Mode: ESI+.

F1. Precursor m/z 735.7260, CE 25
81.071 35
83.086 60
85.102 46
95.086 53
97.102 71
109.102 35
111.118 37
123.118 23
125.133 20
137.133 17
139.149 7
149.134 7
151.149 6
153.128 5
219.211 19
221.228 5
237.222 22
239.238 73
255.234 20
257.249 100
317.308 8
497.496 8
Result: Ion formula probably C48H95O4+. Estimated probability 0.54. RT 17.1 min.
Annotated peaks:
- 497.496: C32H65O3+
- 317.308: C19H41O3+
- 255.234: C16H31O2+
- 221.228: C16H29+
- 153.128: C10H17O+
- 151.149: C11H19+
- 149.134: C11H17+
- 139.149: C10H19+
- 137.133: C10H17+
- 125.133: C9H17+
- 123.118: C9H15+
- 111.118: C8H15+
- 109.102: C8H13+
- 97.102: C7H13+
- 95.086: C7H11+
- 85.102: C6H13+
- 83.086: C6H11+
- 81.071: C6H9+

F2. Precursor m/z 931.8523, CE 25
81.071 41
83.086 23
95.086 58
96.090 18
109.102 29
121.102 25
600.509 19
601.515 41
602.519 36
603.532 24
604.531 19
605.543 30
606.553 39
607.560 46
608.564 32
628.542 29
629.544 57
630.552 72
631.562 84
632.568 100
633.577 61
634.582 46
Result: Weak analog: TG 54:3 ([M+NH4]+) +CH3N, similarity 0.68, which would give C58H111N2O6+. Small ions: 121.102 C9H13+, 109.102 C8H13+, 95.086 C7H11+, 83.086 C6H11+, 81.071 C6H9+. RT 17.2 min.

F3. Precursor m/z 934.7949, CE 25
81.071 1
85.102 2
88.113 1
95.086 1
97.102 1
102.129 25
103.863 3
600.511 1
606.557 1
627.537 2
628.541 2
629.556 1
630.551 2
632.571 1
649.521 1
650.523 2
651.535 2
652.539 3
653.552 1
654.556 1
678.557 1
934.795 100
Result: Ion formula probably C59H106NaO6+. The selected precursor is its M+1 isotope peak. The spectrum may be mixed. RT 17.2 min.

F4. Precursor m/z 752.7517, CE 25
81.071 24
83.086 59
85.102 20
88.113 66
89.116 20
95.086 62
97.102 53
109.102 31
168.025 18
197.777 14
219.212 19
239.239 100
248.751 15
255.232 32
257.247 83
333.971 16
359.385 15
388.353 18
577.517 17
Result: Ion formula probably C48H98NO4+. Estimated probability 0.74. RT 17.2 min.
Annotated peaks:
- 239.239: C16H31O+
- 219.212: C16H27+
- 109.102: C8H13+
- 97.102: C7H13+
- 95.086: C7H11+
- 85.102: C6H13+
- 83.086: C6H11+
- 81.071: C6H9+

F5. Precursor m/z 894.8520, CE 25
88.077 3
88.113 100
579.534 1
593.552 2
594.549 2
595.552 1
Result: Ion formula probably C56H112NO6+. Estimated probability 0.86. RT 17.2 min.

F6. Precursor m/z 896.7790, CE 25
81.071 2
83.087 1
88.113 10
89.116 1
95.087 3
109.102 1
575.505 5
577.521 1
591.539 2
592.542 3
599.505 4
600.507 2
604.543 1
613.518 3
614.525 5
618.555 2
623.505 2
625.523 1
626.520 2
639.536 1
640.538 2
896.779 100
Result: Composition C56H104NaO6+; not identified further. The selected precursor is its M+1 isotope peak. RT 17.2 min.

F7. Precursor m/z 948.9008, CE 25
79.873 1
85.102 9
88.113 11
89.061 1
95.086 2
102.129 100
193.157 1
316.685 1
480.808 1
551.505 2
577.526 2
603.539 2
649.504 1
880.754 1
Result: Ion formula probably C60H118NO6+. Estimated probability 0.60. RT 17.2 min.
Annotated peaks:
- 85.102: C6H13+

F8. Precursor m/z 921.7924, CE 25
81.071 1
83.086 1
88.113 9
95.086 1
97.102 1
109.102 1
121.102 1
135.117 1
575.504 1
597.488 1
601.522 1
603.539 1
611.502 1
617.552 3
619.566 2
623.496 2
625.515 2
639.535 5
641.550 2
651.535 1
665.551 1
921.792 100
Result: Composition C58H106NaO6+; not identified further. This scan alone may not settle the call. RT 17.2 min.

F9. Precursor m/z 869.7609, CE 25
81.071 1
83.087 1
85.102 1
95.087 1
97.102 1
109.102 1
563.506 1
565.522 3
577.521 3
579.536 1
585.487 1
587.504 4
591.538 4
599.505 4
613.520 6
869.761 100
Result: Ion C54H102NaO6+, likely [M+Na]+ of C54H102O6; structure open. Class: Glycerolipids. Estimated probability 0.89. RT 17.2 min.
Annotated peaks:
- 869.761: precursor
- 613.520: C38H70NaO4+
- 599.505: C37H68NaO4+
- 587.504: C36H68NaO4+
- 579.536: C35H72NaO4+
- 577.521: C35H70NaO4+
- 563.506: C34H68NaO4+
- 109.102: C8H13+
- 97.102: C7H13+
- 95.087: C7H11+
- 85.102: C6H13+
- 83.087: C6H11+
- 81.071: C6H9+

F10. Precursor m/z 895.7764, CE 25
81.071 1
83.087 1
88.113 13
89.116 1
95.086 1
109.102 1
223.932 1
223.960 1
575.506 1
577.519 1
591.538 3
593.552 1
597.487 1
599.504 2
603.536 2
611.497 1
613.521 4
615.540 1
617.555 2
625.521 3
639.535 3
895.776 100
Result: Ion formula probably C56H104NaO6+. RT 17.2 min.

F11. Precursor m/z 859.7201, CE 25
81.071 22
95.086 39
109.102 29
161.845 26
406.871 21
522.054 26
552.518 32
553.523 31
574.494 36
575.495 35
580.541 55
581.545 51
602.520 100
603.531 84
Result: Composition C52H100KO6+; not identified further. Another ion of the same compound would help confirm this. RT 17.2 min.

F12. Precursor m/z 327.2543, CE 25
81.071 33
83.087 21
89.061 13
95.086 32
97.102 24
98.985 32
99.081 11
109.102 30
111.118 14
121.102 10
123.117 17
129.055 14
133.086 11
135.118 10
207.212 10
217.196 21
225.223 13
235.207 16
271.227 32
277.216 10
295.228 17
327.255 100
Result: Composition C19H35O4+; not identified further. This scan alone may not settle the call. Estimated probability 0.95. RT 17.3 min.
Annotated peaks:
- 327.255: precursor
- 235.207: C16H27O+ loss of C3H8O3
- 225.223: C15H29O+
- 217.196: C16H25+
- 207.212: C15H27+
- 135.118: C10H15+
- 129.055: C6H9O3+
- 123.117: C9H15+
- 121.102: C9H13+
- 111.118: C8H15+
- 109.102: C8H13+
- 99.081: C6H11O+
- 97.102: C7H13+
- 95.086: C7H11+
- 83.087: C6H11+
- 81.071: C6H9+

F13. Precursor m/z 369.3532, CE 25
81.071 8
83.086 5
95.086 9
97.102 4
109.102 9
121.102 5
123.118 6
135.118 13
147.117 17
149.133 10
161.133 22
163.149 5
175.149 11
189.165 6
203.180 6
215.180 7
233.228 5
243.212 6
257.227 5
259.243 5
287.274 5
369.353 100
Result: [M+H-H2O]+ of C27H46O; a weak lead is Cholesterol, CC(C)CCCC(C)C1CCC2C3CC=C4CC(O)CCC4(C)C3CCC12C or something close to it. Class: Steroids and steroid derivatives. Estimated probability 0.61. RT 17.3 min.
Annotated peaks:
- 369.353: precursor
- 243.212: C18H27+
- 233.228: C17H29+
- 215.180: C16H23+
- 189.165: C14H21+
- 175.149: C13H19+
- 163.149: C12H19+
- 161.133: C12H17+
- 149.133: C11H17+
- 147.117: C11H15+
- 135.118: C10H15+
- 123.118: C9H15+
- 121.102: C9H13+
- 109.102: C8H13+
- 97.102: C7H13+
- 95.086: C7H11+
- 83.086: C6H11+
- 81.071: C6H9+
Chance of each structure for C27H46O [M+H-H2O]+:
- Cholesterol, CC(C)CCCC(C)C1CCC2C3CC=C4CC(O)CCC4(C)C3CCC12C 43%
- not listed 57%

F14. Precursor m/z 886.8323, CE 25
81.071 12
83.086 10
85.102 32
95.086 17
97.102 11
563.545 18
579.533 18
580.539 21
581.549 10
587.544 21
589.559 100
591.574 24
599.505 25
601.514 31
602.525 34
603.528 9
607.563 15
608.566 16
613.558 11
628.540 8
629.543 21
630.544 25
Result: Small ions: 97.102 C7H13+, 95.086 C7H11+, 85.102 C6H13+, 83.086 C6H11+, 81.071 C6H9+. RT 17.3 min.

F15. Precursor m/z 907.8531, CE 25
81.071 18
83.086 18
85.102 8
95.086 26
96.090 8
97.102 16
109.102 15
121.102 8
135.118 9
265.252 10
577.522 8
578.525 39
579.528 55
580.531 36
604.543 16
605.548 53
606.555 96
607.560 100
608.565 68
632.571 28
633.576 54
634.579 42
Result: Ion formula probably C57H112NO6+. The selected precursor is its M+1 isotope peak. Estimated probability 0.86. RT 17.3 min.

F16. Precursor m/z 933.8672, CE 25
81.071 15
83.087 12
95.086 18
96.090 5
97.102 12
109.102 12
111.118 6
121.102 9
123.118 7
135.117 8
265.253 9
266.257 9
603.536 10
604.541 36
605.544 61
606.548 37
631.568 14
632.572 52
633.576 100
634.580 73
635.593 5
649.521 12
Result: Small ions: 135.117 C10H15+, 123.118 C9H15+, 121.102 C9H13+, 111.118 C8H15+, 109.102 C8H13+, 97.102 C7H13+, 95.086 C7H11+, 83.087 C6H11+, 81.071 C6H9+. RT 17.3 min.

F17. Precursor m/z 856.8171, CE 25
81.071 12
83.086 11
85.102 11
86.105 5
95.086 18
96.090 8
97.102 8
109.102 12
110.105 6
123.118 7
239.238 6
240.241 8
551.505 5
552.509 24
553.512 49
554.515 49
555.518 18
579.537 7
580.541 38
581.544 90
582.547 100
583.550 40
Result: Small ions: 123.118 C9H15+, 109.102 C8H13+, 97.102 C7H13+, 95.086 C7H11+, 85.102 C6H13+, 83.086 C6H11+, 81.071 C6H9+. RT 17.3 min.

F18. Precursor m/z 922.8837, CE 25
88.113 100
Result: Composition C58H116NO6+; not identified further. This scan alone may not settle the call. Estimated probability 0.97. RT 17.3 min.

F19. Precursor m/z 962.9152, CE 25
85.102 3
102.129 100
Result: Ion formula probably C61H120NO6+. Estimated probability 0.85. RT 17.3 min.

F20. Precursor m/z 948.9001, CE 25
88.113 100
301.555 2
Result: Ion formula probably C60H118NO6+. This scan alone may not settle the call. Estimated probability 0.80. RT 17.3 min.

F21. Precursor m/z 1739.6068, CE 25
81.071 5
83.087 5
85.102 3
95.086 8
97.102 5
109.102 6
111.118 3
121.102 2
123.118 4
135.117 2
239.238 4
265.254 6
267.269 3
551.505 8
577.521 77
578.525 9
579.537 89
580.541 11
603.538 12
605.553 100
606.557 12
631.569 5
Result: Composition C110H212NO12+; not identified further. Another ion of the same compound would help confirm this. Much of the strong signal is not assigned to this ion. RT 17.3 min.

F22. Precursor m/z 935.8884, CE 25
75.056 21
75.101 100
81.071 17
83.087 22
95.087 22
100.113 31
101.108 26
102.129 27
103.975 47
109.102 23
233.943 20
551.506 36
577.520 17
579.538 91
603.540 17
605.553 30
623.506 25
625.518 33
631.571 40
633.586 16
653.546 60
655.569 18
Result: Composition C59H116NO6+; not identified further. The selected precursor is its M+1 isotope peak. RT 17.3 min.

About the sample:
Sample origin: Mus musculus
Acquired on: Thermo Q Exactive Plus Orbitrap
Time: 16 weeks
Genotype: LBP overexpression knock-in (LBP KI/KI)
Treatment: normal diet
Material: liver
Method: positive mode, reversed phase C18
Sample: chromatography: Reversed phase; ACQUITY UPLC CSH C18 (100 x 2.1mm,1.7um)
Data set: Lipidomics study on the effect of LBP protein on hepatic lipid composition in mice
